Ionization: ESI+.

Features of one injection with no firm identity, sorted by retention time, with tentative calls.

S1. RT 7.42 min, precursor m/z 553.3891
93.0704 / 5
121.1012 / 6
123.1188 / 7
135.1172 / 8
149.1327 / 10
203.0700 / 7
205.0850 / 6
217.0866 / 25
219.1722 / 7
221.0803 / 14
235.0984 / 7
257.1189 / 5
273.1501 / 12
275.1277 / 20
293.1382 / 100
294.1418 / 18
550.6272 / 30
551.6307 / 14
Tentatively CC(C)=CCCC1(C)C(CC=C(C)C)CC2(CC=C(C)C)C(=O)C1(C(=O)C(C)C)C(=O)C1=C2OC(C(C)(C)O)C1 or a related isomer (C35H52O5, [M+H]+). Class: Prenol lipids.

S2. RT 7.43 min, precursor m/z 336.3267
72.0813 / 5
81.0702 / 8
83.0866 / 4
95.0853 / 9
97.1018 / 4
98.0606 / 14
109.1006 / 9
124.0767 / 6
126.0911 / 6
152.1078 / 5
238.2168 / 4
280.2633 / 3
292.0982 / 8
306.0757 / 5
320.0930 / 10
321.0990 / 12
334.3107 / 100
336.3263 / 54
C22H42NO+; most likely C22H41NO as [M+H]+. No structure assigned.

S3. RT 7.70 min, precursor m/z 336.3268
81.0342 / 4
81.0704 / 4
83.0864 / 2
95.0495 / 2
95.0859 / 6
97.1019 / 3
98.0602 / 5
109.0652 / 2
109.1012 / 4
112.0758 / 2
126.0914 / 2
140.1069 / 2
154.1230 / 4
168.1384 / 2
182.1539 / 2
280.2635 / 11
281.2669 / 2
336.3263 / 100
Assigned ions: 280.2635 C18H34NO+, 98.0602 C5H8NO+, 95.0859 C7H11+. Probably FA 18:2 amide of isobutylamine, C22H41NO, as [M+H]+.

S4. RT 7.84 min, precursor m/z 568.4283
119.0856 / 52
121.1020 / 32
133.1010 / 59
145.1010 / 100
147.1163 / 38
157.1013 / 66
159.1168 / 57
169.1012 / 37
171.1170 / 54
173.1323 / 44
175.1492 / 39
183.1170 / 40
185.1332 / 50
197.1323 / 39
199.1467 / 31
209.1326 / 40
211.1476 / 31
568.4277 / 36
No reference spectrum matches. Formula: undetermined. Small ions: 171.1170 C13H15+, 159.1168 C12H15+, 157.1013 C12H13+, 145.1010 C11H13+, 133.1010 C10H13+.

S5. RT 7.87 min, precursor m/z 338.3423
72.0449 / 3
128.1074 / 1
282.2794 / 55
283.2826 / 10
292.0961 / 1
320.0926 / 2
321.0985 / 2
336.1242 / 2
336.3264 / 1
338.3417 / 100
Assigned ions: 282.2794 C18H36NO+, 72.0449 C3H6NO+. C22H44NO+; most likely C22H43NO as [M+H]+. No structure assigned.

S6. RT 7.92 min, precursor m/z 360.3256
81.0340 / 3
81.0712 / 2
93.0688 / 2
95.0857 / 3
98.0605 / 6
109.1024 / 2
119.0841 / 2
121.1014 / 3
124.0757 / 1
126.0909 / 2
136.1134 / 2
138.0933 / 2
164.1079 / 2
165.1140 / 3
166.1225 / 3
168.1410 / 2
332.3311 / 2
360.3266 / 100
Ion formula probably C24H42NO+. This scan alone may not settle the call.

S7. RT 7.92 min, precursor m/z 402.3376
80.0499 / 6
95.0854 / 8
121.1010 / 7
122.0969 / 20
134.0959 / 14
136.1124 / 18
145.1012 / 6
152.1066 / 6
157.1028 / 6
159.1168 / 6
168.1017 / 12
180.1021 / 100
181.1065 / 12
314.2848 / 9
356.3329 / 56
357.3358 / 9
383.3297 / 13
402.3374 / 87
C26H44NO2+; most likely C26H43NO2 as [M+H]+. No structure assigned.

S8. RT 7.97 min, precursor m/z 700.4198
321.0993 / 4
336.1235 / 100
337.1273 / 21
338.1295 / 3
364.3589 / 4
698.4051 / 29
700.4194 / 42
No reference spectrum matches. Formula candidates: C38H63KNO8+ 0.17.

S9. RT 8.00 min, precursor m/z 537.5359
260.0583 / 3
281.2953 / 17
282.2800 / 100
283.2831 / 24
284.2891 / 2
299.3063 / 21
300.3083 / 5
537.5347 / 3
Tentatively N-[2-(hexadecanoylamino)ethyl]hexadecanamide, CCCCCCCCCCCCCCCC(=O)NCCNC(=O)CCCCCCCCCCCCCCC or a related isomer (C34H68N2O2, [M+H]+). Class: Fatty Acyls.
Ranked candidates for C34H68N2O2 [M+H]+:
N-[2-(hexadecanoylamino)ethyl]hexadecanamide, CCCCCCCCCCCCCCCC(=O)NCCNC(=O)CCCCCCCCCCCCCCC, p=0.68
not listed, p=0.32

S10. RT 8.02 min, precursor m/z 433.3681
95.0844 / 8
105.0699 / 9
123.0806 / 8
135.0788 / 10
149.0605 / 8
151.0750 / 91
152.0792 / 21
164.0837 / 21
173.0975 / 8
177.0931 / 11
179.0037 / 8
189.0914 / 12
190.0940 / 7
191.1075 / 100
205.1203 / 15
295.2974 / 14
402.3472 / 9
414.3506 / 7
Peaks explained: 191.1075 C12H15O2+, 189.0914 C12H13O2+, 151.0750 C9H11O2+, 149.0605 C9H9O2+, 123.0806 C8H11O+, 105.0699 C8H9+. Ion formula probably C28H49O3+.
Ranked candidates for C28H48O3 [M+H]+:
13'-Hydroxy-gamma-tocopherol, Cc1c(O)cc2c(c1C)OC(C)(CCCC(C)CCCC(C)CCCC(C)CO)CC2, p=0.10
Cc1c(O)cc2c(c1C)OC(C)(CCCC(C)CCCC(C)CCCC(C)C)C(O)C2 (in silico), p=0.03
Cc1cc(O)c(C)c2c1OC(C)(CCCC(C)CCCC(C)CCCC(C)CO)CC2 (in silico), p=0.03
not listed, p=0.84

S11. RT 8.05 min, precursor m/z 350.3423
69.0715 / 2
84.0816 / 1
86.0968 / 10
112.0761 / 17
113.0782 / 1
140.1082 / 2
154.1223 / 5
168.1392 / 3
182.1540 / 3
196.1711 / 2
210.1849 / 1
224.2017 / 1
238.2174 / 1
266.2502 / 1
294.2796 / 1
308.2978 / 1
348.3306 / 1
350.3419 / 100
Probably FA 18:1 amide of piperidine, C23H43NO, as [M+H]+.

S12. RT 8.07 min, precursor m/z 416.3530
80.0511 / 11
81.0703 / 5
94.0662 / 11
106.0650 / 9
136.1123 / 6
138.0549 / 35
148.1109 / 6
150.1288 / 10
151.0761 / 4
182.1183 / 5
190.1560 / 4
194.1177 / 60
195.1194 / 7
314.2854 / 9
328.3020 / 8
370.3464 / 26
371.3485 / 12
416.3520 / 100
C27H46NO2+; most likely C27H45NO2 as [M+H]+. No structure assigned.

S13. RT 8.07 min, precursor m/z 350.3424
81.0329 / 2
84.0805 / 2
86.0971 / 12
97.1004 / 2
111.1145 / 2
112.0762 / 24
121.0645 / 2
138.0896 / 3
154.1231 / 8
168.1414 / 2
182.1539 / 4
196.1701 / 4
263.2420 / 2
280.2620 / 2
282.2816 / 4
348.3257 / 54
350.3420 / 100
Fragment formulas: 112.0762 C6H10NO+, 86.0971 C5H12N+. Composition C23H44NO+; not identified further.

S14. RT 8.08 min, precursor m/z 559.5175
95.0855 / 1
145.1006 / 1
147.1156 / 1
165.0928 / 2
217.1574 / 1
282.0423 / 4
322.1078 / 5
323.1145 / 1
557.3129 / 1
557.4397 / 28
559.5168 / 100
Composition C34H68N2NaO2+; not identified further. This ion alone may not settle the call.

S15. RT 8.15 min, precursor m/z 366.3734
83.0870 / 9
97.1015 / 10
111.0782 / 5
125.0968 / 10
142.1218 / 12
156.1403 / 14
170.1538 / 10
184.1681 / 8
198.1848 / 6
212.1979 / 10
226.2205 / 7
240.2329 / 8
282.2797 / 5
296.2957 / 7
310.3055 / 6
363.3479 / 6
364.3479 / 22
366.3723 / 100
Composition C24H48NO+; not identified further.
